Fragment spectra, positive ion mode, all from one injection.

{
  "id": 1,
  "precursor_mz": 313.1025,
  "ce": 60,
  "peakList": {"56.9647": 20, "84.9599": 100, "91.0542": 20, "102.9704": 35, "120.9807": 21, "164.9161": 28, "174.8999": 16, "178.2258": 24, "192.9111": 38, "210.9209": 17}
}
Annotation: Small ions: 91.0542 C7H7+. Often a marker: 91.0542 (benzyl or tropylium); isomers are possible.

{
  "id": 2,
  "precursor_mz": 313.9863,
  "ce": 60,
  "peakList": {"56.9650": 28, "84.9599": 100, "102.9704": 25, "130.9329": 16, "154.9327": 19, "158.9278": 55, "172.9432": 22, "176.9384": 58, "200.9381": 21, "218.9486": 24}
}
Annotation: Likely inorganic or metal-containing ion. Estimated probability 0.80.

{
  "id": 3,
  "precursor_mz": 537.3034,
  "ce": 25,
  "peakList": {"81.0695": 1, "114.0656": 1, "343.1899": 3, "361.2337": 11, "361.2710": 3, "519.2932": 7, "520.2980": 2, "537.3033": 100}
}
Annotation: Mass differences fit H2O to 519.2932, C6H8O6 to 361.2710. Tentative formulas, best first: C24H45N2O11+ (score 0.29, explains 77%); C25H49N2O6S2+ (score 0.15, explains 77%).

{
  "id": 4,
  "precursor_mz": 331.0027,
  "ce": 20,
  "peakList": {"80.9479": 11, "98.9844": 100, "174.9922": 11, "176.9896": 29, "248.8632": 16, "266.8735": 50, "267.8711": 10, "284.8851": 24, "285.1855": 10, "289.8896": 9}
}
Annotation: Likely inorganic or metal-containing ion. Estimated probability 0.80.

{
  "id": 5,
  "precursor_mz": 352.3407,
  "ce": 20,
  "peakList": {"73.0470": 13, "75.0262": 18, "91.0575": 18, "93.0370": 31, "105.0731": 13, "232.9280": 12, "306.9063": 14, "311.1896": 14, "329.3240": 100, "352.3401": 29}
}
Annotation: No annotation.

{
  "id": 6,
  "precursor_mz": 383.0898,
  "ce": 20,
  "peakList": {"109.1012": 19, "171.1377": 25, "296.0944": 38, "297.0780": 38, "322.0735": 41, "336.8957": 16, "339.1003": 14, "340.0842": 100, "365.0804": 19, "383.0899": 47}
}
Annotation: Mass differences fit H2O to 365.0804, HNCO to 340.0842, CO2 to 339.1003. Small ions: 109.1012 C8H13+.

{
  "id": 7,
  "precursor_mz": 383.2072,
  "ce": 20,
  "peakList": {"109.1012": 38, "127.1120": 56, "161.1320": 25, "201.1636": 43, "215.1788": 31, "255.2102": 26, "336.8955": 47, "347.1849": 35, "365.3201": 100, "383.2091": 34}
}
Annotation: Tentative composition C20H31O7+. This spectrum alone may not be enough to confirm it. Estimated probability 0.66.
Peak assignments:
109.1012 = C8H13+
127.1120 = C8H15O+
161.1320 = C12H17+
201.1636 = C15H21+ (loss of C5H10O7)
215.1788 = C16H23+ (loss of C4H8O7)
347.1849 = C20H27O5+ (loss of 2 H2O)
383.2091 = C20H31O7+ (precursor)

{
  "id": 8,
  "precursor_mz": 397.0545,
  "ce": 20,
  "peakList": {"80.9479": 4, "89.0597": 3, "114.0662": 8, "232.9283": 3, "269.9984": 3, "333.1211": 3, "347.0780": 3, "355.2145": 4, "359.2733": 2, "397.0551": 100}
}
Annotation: Small ions: 114.0662 C4H8N3O+, 89.0597 C4H9O2+. Often a marker: 89.0597 (polyethylene glycol unit); isomers are possible.

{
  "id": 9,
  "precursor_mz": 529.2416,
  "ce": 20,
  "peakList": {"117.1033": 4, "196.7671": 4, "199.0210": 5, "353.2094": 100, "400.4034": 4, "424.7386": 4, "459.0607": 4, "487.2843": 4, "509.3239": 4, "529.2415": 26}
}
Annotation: Tentative composition C27H38NaO9+. This scan alone may not settle the call. Estimated probability 0.73.
Peak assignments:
199.0210 = C6H8NaO6+
353.2094 = C21H30NaO3+ (loss of C6H8O6)
529.2415 = C27H38NaO9+ (precursor)

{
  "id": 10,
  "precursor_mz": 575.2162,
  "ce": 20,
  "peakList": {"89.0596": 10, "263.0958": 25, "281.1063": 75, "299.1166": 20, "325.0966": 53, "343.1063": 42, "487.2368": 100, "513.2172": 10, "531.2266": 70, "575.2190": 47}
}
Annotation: Mass differences fit CO2 to 531.2266. Small ions: 89.0596 C4H9O2+.

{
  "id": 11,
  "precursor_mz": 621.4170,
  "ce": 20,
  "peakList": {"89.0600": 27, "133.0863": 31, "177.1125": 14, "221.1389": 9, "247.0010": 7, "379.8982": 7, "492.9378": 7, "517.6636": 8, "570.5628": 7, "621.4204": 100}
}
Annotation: Small ions: 133.0863 C6H13O3+, 89.0600 C4H9O2+. Often a marker: 133.0863 (polyethylene glycol unit), 89.0600 (polyethylene glycol unit); isomers are possible.

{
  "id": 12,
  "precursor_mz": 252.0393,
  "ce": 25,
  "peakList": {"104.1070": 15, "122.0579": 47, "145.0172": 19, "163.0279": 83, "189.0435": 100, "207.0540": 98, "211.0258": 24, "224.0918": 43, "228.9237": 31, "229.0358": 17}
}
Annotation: Likely inorganic or metal-containing ion. This scan alone may not settle the call. Estimated probability 0.78.

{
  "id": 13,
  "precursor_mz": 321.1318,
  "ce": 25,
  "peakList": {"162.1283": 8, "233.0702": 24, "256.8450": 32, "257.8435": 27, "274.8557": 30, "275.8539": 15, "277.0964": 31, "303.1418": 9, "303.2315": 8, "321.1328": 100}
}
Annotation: Tentative composition C12H26KO7+. This ion alone may not settle the call. Some main peaks are unassigned, so the spectrum may be mixed.

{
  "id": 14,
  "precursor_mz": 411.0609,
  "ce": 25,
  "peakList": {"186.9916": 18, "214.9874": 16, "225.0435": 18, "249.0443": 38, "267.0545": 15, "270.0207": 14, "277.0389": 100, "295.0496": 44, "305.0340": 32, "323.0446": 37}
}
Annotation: Likely metal adduct ion. Estimated probability 0.68.

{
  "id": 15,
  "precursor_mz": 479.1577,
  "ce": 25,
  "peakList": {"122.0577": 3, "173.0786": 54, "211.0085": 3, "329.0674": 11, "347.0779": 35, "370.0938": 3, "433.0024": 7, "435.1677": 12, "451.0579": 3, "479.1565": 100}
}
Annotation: Mass differences fit CO2 to 435.1677. Tentative formulas, best first: C18H34NaO9P2+ (score 0.09, explains 68%).

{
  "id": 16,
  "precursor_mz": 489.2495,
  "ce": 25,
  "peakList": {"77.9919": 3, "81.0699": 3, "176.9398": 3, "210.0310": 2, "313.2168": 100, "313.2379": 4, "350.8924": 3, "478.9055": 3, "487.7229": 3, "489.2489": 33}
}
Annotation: Tentative composition C27H37O8+. This scan alone may not settle the call. Estimated probability 0.77.
Peak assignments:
313.2168 = C21H29O2+ (loss of C6H8O6)
489.2489 = C27H37O8+ (precursor)

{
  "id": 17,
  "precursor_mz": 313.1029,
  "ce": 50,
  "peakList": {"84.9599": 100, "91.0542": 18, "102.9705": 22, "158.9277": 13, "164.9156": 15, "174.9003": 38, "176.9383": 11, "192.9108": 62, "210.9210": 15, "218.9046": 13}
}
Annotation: Small ions: 91.0542 C7H7+. Often a marker: 91.0542 (benzyl or tropylium); isomers are possible.

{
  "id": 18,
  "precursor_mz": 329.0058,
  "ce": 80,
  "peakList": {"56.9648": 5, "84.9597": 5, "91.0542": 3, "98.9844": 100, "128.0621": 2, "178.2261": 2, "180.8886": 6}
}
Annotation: Likely inorganic or metal-containing ion. Estimated probability 0.65.

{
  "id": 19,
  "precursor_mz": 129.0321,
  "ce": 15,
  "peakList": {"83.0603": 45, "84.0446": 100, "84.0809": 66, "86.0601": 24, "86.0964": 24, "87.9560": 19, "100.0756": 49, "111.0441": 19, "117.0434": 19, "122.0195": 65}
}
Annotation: No confident match or formula.

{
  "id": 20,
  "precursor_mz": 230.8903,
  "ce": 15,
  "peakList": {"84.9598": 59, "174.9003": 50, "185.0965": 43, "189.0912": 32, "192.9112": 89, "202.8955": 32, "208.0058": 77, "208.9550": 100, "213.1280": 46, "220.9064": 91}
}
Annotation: Likely inorganic or metal-containing ion. Estimated probability 0.65.

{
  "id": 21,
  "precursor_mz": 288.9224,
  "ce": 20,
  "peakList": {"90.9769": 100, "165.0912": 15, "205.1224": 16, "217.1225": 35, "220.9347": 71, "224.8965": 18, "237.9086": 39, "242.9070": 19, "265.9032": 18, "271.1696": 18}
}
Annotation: No annotation.

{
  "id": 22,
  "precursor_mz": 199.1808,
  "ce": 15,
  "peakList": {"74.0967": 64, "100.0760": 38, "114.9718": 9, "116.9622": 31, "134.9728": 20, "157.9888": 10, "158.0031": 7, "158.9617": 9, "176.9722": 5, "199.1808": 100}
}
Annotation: Likely formula C11H22N2O ([M+H]+, ion C11H23N2O+). Likely class: Organic carbonic acids and derivatives. Estimated probability 0.79.
Structure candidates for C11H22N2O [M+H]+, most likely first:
38% 3-cyclohexyl-1,1-diethylurea, CCN(CC)C(=O)NC1CCCCC1
62% none of these
Peak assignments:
74.0967 = C4H12N+ (loss of C7H11NO)
100.0760 = C5H10NO+ (loss of C6H13N)
199.1808 = C11H23N2O+ (precursor)

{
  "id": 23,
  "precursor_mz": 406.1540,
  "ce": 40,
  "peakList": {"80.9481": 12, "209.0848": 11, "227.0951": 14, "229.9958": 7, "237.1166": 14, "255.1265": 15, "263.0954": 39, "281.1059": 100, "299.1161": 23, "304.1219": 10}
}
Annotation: Tentative formulas, best first: C17H28NO8S+ (score 0.10, explains 64%).

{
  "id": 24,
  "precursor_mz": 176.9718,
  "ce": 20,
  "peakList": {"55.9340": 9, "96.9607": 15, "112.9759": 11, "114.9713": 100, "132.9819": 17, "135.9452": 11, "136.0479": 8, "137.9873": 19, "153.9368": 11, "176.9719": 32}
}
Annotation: Likely inorganic or metal-containing ion. Estimated probability 0.80.

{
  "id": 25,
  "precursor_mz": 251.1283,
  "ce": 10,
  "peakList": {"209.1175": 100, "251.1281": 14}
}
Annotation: Likely formula C14H18O4 ([M+H]+, ion C14H19O4+). Estimated probability 0.73.
Structure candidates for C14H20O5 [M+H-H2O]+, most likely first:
17% CCCCCc1oc(CCC(=O)O)c(C(=O)O)c1C
83% none of these
Peak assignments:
209.1175 = C12H17O3+ (loss of C2H2O)
251.1281 = C14H19O4+ (precursor)

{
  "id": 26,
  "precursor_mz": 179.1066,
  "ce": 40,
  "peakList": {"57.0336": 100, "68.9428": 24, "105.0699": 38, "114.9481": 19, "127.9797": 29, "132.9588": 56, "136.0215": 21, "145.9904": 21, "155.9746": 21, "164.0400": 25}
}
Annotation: Composition C11H15O2+; not identified further. Some main peaks are unassigned, so the spectrum may be mixed.

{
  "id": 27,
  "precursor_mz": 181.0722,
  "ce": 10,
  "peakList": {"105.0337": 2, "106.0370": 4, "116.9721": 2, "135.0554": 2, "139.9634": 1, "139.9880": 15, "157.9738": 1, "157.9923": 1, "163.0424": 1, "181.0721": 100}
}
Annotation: Tentative composition C7H9N4O2+. This spectrum alone may not be enough to confirm it.

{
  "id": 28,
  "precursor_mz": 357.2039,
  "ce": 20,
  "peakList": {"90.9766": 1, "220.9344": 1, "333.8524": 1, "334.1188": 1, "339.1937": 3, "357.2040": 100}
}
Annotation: Tentative composition C20H30NaO4+.

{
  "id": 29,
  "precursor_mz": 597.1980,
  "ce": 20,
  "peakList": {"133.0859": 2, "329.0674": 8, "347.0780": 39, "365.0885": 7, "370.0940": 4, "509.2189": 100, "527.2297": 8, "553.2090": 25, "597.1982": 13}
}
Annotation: Mass differences fit CO2 to 553.2090.

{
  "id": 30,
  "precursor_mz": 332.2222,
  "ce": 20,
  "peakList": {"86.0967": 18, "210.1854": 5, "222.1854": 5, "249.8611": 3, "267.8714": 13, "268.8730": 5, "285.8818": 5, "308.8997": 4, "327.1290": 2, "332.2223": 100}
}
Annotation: Tentative composition C20H30NO3+. Possibly formed in the source.

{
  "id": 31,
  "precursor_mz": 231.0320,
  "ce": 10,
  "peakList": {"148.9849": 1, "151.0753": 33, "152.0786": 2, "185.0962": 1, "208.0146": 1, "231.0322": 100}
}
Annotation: Mass differences fit SO3 to 151.0753. Tentative formulas, best first: C9H11O5S+ (score 0.33, explains 49%).

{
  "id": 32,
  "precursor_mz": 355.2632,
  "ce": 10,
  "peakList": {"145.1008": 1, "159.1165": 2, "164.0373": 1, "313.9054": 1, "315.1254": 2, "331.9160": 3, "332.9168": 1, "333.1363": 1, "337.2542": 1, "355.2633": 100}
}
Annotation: Tentative composition C24H35O2+. This spectrum alone may not be enough to confirm it.

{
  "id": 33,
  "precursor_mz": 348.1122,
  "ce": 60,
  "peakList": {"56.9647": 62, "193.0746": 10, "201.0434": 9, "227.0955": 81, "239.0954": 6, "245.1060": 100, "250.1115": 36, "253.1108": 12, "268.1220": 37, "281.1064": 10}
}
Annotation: Probably not a sample metabolite as such: calcium adduct ion, CaC16H22NO5+. Estimated probability 0.55.

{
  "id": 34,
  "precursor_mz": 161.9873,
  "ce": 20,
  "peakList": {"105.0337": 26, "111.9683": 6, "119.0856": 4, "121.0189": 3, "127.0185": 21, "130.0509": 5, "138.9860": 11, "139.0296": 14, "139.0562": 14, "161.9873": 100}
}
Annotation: Composition C6H6Cl2N+; not identified further. This scan alone may not settle the call.

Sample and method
Study organism: Homo sapiens
Dataset: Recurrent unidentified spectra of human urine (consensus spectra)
